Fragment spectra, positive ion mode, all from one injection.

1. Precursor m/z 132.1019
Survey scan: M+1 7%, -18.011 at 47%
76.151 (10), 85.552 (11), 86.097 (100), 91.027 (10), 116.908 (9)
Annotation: Ion C6H14NO2+, likely [M+H]+ of C6H13NO2; structure open. Class: Carboxylic acids and derivatives. RT 7.3 min. CE 57.
Peak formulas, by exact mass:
  86.097 = C5H12N+ (CH2O2 lost)
Ranked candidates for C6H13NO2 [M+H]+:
  0.30 Isoleucine, CCC(C)C(N)C(=O)O
  0.04 Leucine, CC(C)CC(N)C(=O)O
  0.66 other

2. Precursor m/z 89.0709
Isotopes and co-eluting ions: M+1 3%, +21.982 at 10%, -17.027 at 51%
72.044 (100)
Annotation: Ion C3H9N2O+, likely [M+H]+ of C3H8N2O; structure open. RT 7.3 min. CE 57.
Peak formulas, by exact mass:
  72.044 = C3H6NO+ (NH3 lost)

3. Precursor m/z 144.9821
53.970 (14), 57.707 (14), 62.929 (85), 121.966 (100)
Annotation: Likely inorganic or metal-containing ion. This scan alone may not settle the call. RT 7.3 min. CE 57.

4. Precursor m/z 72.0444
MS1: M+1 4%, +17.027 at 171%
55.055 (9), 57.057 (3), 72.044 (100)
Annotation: Best ion formula, uncertain: C3H6NO+. RT 7.4 min. CE 57.

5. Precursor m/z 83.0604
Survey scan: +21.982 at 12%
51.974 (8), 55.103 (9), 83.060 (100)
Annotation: Ion formula C4H7N2+; adduct and structure open. This scan alone may not settle the call. RT 7.4 min. CE 57.

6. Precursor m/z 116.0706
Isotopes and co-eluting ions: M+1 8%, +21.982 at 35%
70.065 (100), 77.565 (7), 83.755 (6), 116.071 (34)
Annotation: Ion C5H10NO2+, likely [M+H]+ of C5H9NO2; structure open. Class: Carboxylic acids and derivatives. This scan alone may not settle the call. RT 7.4 min. CE 57.
Peak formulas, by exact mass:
  70.065 = C4H8N+ (CH2O2 lost)
  116.071 = precursor
Ranked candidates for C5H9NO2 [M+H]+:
  0.29 Proline, O=C(O)C1CCCN1
  0.71 other

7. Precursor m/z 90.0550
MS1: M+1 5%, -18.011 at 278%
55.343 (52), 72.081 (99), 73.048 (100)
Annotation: Best ion formula, uncertain: C3H8NO2+. Some main peaks are unassigned, so the spectrum may be mixed. RT 7.4 min. CE 57.

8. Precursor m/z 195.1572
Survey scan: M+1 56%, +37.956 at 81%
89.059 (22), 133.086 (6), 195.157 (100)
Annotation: Ion formula C12H20NO+; adduct and structure open. What was isolated is the M+1 isotope of that ion. RT 7.4 min. CE 57.

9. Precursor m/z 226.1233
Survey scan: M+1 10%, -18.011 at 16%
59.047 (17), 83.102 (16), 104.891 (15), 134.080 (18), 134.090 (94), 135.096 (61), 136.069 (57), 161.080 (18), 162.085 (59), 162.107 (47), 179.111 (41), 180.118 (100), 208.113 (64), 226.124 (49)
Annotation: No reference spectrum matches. No formula scored well. Mass differences fit H2O to 208.113, CH2O2 to 180.118, CH2O2 + H2O to 162.107. RT 7.4 min. CE 57.

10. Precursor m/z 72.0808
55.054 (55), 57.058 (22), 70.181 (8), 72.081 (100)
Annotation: Ion C4H10N+, likely [M+H]+ of C4H9N; structure open. The spectrum may be mixed. RT 7.4 min. CE 57.
Peak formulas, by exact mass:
  55.054 = C4H7+ (NH3 lost)
  72.081 = precursor
Ranked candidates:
  0.25 Pyrrolidine, C1CCNC1 as [M+H]+
  0.05 1-amino-2-methylpropan-2-ol, CC(C)(O)CN as [M+H-H2O]+
  0.70 other

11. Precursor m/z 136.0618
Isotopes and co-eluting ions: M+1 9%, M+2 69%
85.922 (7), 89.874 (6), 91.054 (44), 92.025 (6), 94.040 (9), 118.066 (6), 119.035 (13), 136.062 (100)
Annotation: Ion formula C5H6N5+; adduct and structure open. RT 7.4 min. CE 57.

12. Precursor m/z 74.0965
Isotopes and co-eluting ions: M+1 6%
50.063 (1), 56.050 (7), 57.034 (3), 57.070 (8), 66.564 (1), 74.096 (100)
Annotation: Ion formula C4H12N+; adduct and structure open. Possibly formed in the source. RT 7.4 min. CE 57.

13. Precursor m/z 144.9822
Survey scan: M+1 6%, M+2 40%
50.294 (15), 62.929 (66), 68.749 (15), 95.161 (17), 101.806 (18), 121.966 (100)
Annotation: Likely inorganic or metal-containing ion. RT 7.4 min. CE 57.

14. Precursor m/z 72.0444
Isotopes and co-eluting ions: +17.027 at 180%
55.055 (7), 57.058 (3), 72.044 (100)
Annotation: Best ion formula, uncertain: C3H6NO+. RT 7.4 min. CE 57.

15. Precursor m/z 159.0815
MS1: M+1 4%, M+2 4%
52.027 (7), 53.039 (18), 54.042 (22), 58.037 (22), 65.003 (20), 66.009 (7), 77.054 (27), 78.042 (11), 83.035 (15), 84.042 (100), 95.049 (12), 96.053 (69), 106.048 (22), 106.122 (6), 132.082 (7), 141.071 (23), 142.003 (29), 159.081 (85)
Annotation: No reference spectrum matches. No formula scored well. Mass differences fit H2O to 141.071. Small ions: 53.039 C4H5+. RT 7.4 min. CE 57.

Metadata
MS platform: Thermo Q Exactive HF hybrid Orbitrap
Study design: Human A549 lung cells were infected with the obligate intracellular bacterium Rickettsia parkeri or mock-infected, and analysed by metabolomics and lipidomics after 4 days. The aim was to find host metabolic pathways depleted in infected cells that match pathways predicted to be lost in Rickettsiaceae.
Run type: blank
Project: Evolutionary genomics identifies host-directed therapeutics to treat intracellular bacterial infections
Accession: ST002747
